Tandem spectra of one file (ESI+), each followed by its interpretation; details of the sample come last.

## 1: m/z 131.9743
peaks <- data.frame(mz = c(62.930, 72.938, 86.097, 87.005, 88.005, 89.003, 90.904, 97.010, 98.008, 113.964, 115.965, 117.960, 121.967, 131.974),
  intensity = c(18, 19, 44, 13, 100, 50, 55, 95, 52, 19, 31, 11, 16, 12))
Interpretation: Mass differences fit H2O to 113.964. No confident formula. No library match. It comes off at 7.3 min.

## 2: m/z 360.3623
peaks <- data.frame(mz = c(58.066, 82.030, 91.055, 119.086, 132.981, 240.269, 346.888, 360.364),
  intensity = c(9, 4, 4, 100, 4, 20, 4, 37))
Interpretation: [M]+ of C25H46N; a weak lead is (4-ethylphenyl)methyl-dimethyl-tetradecylazanium, CCCCCCCCCCCCCC[N+](C)(C)Cc1ccc(CC)cc1 or something close to it. Likely class: Benzene and substituted derivatives. (p = 0.61). It comes off at 7.3 min.
Structure candidates for C25H46N [M]+, most likely first: (4-ethylphenyl)methyl-dimethyl-tetradecylazanium, CCCCCCCCCCCCCC[N+](C)(C)Cc1ccc(CC)cc1: 61% | something else: 39%
Peak formulas, by exact mass: 360.364 C25H46N+ (precursor) | 240.269 C16H34N+ (C9H12 lost) | 119.086 C9H11+ | 91.055 C7H7+ | 58.066 C3H8N+

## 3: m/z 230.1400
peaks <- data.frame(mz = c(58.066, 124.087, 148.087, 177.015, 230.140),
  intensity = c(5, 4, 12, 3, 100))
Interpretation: Likely formula C12H15N5 ([M+H]+, ion C12H16N5+). (p = 0.83). It comes off at 7.3 min.
Peak formulas, by exact mass: 230.140 C12H16N5+ (precursor) | 148.087 C8H10N3+ (C4H6N2 lost) | 124.087 C6H10N3+ (C6H6N2 lost) | 58.066 C3H8N+ (C9H8N4 lost)

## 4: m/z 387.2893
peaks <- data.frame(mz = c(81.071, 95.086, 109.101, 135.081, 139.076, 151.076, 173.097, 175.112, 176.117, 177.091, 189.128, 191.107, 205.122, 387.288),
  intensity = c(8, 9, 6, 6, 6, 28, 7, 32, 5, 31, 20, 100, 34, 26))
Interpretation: Ion formula probably C25H39O3+. (p = 0.89). It comes off at 7.3 min.
Structure candidates, most likely first: 11'-Carboxy-gamma-chromanol, Cc1c(O)cc2c(c1C)OC(C)(CCCC(C)CCCC(C)CCC(=O)O)CC2 as [M+H-H2O]+: 25% | CC(=O)C(C)CCCC(C)=CCCC1(C)CCc2c(C)c(O)c(C)c(C)c2O1 as [M+H]+: 6% | something else: 69%
Peak formulas, by exact mass: 387.288 C25H39O3+ (precursor) | 205.122 C13H17O2+ (C12H22O lost) | 191.107 C12H15O2+ (C13H24O lost) | 189.128 C13H17O+ (C12H22O2 lost) | 177.091 C11H13O2+ | 175.112 C12H15O+ | 173.097 C12H13O+ | 151.076 C9H11O2+ | 139.076 C8H11O2+ | 135.081 C9H11O+ | 109.101 C8H13+ | 95.086 C7H11+ | 81.071 C6H9+

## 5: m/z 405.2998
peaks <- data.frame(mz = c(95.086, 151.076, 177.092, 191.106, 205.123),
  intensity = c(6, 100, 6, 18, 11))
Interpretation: [M+H]+ of C25H40O4; probably 11'-Carboxy-gamma-chromanol, Cc1c(O)cc2c(c1C)OC(C)(CCCC(C)CCCC(C)CCC(=O)O)CC2 or a near isomer. Likely class: Prenol lipids. (p = 0.71). It comes off at 7.3 min.
Structure candidates for C25H40O4 [M+H]+, most likely first: 11'-Carboxy-gamma-chromanol, Cc1c(O)cc2c(c1C)OC(C)(CCCC(C)CCCC(C)CCC(=O)O)CC2: 71% | something else: 29%
Peak formulas, by exact mass: 205.123 C13H17O2+ | 191.106 C12H15O2+ | 177.092 C11H13O2+ | 151.076 C9H11O2+ | 95.086 C7H11+

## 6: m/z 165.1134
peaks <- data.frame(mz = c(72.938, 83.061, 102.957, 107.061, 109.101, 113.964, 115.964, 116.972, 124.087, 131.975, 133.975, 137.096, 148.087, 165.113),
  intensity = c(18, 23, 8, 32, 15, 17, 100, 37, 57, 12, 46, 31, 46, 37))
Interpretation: Ion formula probably C8H13N4+. It comes off at 7.3 min.

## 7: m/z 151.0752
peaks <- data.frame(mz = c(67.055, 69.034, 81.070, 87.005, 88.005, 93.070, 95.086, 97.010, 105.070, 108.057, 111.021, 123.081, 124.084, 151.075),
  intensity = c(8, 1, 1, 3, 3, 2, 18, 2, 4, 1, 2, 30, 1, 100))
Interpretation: Likely formula C9H10O2 ([M+H]+, ion C9H11O2+). (p = 0.71). It comes off at 7.3 min.
Structure candidates for C9H10O2 [M+H]+, most likely first: 2-Ethyl-4-(2-furanyl)-2-propenal, CCC(C=O)=Cc1ccco1: 12% | 2-methyl-3-(3-methylfuran-2-yl)prop-2-enal, CC(C=O)=Cc1occc1C: 6% | something else: 82%
Peak formulas, by exact mass: 151.075 C9H11O2+ (precursor) | 123.081 C8H11O+ (CO lost) | 105.070 C8H9+ (CH2O2 lost) | 95.086 C7H11+ (C2O2 lost) | 93.070 C7H9+ (C2H2O2 lost) | 81.070 C6H9+ (C3H2O2 lost) | 67.055 C5H7+ (C4H4O2 lost)

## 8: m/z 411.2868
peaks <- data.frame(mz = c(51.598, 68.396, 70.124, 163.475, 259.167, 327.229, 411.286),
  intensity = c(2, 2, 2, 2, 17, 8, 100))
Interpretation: Ion formula probably C25H40NaO3+. (p = 0.54). It comes off at 7.4 min.
Peak formulas, by exact mass: 411.286 C25H40NaO3+ (precursor) | 327.229 C20H32NaO2+ (C5H8O lost) | 259.167 C15H24NaO2+ (C10H16O lost)

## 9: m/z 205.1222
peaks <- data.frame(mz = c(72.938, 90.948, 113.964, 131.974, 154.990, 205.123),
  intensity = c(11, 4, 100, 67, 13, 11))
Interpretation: Likely inorganic or metal-containing ion. (p = 0.80). It comes off at 7.4 min.

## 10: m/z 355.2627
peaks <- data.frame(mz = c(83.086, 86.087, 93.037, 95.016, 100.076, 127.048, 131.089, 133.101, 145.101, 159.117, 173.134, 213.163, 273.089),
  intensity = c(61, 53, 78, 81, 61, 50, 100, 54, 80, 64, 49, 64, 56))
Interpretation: Ion formula C24H35O2+; adduct and structure open. A better scan would help confirm this. It comes off at 7.4 min.

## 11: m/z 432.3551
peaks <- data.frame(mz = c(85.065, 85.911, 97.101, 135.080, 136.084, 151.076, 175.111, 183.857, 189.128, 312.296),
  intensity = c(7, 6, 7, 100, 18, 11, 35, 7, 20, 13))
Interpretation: Ion formula C28H47O3+; adduct and structure open. The selected precursor is its M+1 isotope peak. (p = 0.97). It comes off at 7.4 min.

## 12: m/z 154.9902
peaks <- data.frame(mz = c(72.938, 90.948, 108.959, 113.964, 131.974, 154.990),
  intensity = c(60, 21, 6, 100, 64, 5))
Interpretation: Likely inorganic or metal-containing ion. (p = 0.80). It comes off at 7.4 min.

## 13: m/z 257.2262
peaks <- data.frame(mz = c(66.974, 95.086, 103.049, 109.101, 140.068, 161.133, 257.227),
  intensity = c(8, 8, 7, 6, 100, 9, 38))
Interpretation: Ion formula C19H29+; adduct and structure open. A better scan would help confirm this. Much of the strong signal is not assigned to this ion. It comes off at 7.4 min.

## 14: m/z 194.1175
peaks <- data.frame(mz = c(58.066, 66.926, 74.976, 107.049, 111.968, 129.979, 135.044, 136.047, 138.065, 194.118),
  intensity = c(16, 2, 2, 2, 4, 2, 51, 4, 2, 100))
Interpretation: [M]+ of C11H16NO2; best candidate, uncertain: (4-carboxyphenyl)methyl-trimethylazanium, C[N+](C)(C)Cc1ccc(C(=O)O)cc1. (p = 0.58). It comes off at 7.5 min.
Structure candidates for C11H16NO2 [M]+, most likely first: (4-carboxyphenyl)methyl-trimethylazanium, C[N+](C)(C)Cc1ccc(C(=O)O)cc1: 58% | (3-carboxyphenyl)methyl-trimethylazanium, C[N+](C)(C)Cc1cccc(C(=O)O)c1: 6% | something else: 36%
Peak formulas, by exact mass: 194.118 C11H16NO2+ (precursor) | 135.044 C8H7O2+ (C3H9N lost) | 107.049 C7H7O+ (C4H9NO lost) | 58.066 C3H8N+ (C8H8O2 lost)

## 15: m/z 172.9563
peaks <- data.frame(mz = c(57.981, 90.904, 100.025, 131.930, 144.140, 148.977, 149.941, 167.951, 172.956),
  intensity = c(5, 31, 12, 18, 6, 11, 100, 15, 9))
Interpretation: Likely inorganic or metal-containing ion. (p = 0.80). It comes off at 7.5 min.

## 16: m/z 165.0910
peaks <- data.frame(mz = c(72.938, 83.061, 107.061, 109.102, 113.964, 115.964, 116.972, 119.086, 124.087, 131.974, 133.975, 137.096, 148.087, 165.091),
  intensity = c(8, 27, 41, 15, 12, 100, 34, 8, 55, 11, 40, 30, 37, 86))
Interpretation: Ion formula probably C10H13O2+. Much of the strong signal is not assigned to this ion. It comes off at 7.6 min.

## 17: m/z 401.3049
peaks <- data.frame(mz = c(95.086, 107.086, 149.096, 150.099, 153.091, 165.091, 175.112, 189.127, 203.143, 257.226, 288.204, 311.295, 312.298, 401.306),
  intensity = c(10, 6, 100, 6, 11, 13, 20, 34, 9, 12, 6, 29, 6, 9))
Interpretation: Likely formula C26H40O3 ([M+H]+, ion C26H41O3+). (p = 0.73). It comes off at 7.6 min.
Peak formulas, by exact mass: 401.306 C26H41O3+ (precursor) | 257.226 C19H29+ (C7H12O3 lost) | 203.143 C14H19O+ (C12H22O2 lost) | 189.127 C13H17O+ | 175.112 C12H15O+ | 165.091 C10H13O2+ | 153.091 C9H13O2+ | 149.096 C10H13O+ | 107.086 C8H11+ | 95.086 C7H11+

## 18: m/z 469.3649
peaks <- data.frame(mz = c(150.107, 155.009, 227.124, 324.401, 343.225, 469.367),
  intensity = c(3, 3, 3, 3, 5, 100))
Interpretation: Ion formula probably C29H50NaO3+. Another ion of the same compound would help confirm this. It comes off at 7.7 min.

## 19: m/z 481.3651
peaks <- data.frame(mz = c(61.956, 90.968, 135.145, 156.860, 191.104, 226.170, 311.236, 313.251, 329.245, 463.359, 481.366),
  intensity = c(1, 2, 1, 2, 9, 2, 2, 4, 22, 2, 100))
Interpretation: Ion formula probably C30H50NaO3+. (p = 0.71). It comes off at 7.7 min.
Peak formulas, by exact mass: 481.366 C30H50NaO3+ (precursor) | 329.245 C20H34NaO2+ (C10H16O lost) | 313.251 C20H34NaO+ (C10H16O2 lost) | 311.236 C20H32NaO+ (C10H18O2 lost) | 191.104 C10H16NaO2+

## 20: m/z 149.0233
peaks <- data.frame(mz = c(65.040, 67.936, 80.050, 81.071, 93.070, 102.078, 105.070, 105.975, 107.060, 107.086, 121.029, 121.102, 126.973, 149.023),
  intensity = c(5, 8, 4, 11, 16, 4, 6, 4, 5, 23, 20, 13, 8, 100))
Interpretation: Ion formula probably C8H5O3+. It comes off at 7.7 min.

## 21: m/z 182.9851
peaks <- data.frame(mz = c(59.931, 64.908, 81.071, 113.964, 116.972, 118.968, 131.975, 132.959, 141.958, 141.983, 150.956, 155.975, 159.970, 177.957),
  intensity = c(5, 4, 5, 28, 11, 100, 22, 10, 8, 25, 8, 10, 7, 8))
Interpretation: Likely inorganic or metal-containing ion. (p = 0.80). It comes off at 7.7 min.

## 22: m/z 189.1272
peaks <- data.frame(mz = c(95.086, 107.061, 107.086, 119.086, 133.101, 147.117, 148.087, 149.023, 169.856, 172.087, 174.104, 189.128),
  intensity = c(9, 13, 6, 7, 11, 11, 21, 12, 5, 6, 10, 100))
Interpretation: Ion formula probably C13H17O+. It comes off at 7.7 min.

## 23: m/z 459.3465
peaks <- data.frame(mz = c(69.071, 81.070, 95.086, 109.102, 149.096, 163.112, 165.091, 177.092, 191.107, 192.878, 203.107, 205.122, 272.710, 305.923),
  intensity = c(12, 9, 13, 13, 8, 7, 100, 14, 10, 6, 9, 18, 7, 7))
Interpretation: Likely formula C29H46O4 ([M+H]+, ion C29H47O4+). (p = 0.83). It comes off at 7.8 min.
Structure candidates for C29H46O4 [M+H]+, most likely first: CC(=CCCC(C)CCCC(C)CCCC1(C)CCc2c(C)c(O)c(C)c(C)c2O1)C(=O)O (in silico): 9% | Cc1c(C)c2c(c(C=O)c1O)CCC(C)(C(=O)CCC(C)CCCC(C)CCCC(C)C)O2: 7% | Cc1c(C)c2c(c(C)c1OCCCCC(=O)O)CCC(C)(C=CCC(C)CCCC(C)C)O2: 4% | something else: 80%
Peak formulas, by exact mass: 205.122 C13H17O2+ | 203.107 C13H15O2+ | 191.107 C12H15O2+ | 177.092 C11H13O2+ | 165.091 C10H13O2+ | 163.112 C11H15O+ | 149.096 C10H13O+ | 109.102 C8H13+ | 95.086 C7H11+ | 81.070 C6H9+ | 69.071 C5H9+

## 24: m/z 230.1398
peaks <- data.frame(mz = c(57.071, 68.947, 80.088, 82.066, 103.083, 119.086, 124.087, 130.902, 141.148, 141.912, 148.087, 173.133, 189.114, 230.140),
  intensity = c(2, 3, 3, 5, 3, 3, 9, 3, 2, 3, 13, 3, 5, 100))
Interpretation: Ion formula probably C12H16N5+. (p = 0.54). It comes off at 7.8 min.
Peak formulas, by exact mass: 230.140 C12H16N5+ (precursor) | 189.114 C10H13N4+ (C2H3N lost) | 148.087 C8H10N3+ (C4H6N2 lost) | 124.087 C6H10N3+ (C6H6N2 lost) | 119.086 C9H11+ (C3H5N5 lost) | 82.066 C5H8N+ (C7H8N4 lost) | 57.071 C4H9+ (C8H7N5 lost)

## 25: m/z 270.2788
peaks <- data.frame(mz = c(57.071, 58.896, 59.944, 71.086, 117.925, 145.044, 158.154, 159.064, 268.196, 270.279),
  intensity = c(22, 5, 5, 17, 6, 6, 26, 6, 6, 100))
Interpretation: Likely formula C17H35NO ([M+H]+, ion C17H36NO+). A better scan would help confirm this. (p = 0.91). It comes off at 7.8 min.
Structure candidates for C17H35NO [M+H]+, most likely first: N,N-bis(2-ethylhexyl)formamide, CCCCC(CC)CN(C=O)CC(CC)CCCC: 22% | N-octylnonanamide, CCCCCCCCNC(=O)CCCCCCCC: 6% | N,N-dioctylformamide, CCCCCCCCN(C=O)CCCCCCCC: 4% | something else: 68%
Peak formulas, by exact mass: 270.279 C17H36NO+ (precursor) | 158.154 C9H20NO+ (C8H16 lost) | 71.086 C5H11+ (C12H25NO lost) | 57.071 C4H9+

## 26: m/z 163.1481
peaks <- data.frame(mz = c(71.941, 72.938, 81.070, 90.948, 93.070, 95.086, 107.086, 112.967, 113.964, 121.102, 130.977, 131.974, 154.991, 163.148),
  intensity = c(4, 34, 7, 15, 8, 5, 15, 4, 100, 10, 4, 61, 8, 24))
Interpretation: Ion formula C12H19+; adduct and structure open. A better scan would help confirm this. Much of the strong signal is not assigned to this ion. It comes off at 7.9 min.

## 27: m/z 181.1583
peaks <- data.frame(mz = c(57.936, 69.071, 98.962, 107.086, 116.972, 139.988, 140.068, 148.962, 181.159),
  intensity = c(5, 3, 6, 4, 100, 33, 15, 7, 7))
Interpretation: Ion formula C12H21O+; adduct and structure open. Much of the strong signal is not assigned to this ion. It comes off at 7.9 min.

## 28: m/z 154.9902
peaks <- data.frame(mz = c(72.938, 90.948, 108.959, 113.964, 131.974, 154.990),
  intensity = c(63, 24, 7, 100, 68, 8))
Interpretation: Likely inorganic or metal-containing ion. (p = 0.80). It comes off at 8.0 min.

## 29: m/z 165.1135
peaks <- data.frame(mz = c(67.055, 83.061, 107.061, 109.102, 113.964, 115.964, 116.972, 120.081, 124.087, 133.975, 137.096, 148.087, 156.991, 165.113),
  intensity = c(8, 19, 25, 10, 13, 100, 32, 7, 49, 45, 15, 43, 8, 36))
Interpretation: Ion formula probably C8H13N4+. It comes off at 8.0 min.

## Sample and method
Source: Rattus norvegicus
MS platform: Q Exactive
Treatment: control diet
Material: feces
Sleep: sleep deprivation
Latitude and longitude as deposited: 42.06 N, 87.67 W
Extract: methanol-water methanol-water (1:1)
Time: time point 3
Method: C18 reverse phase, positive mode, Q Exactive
Strain: Sprague Dawley
Title: ONR Primary - Stool and Plasma
Accession: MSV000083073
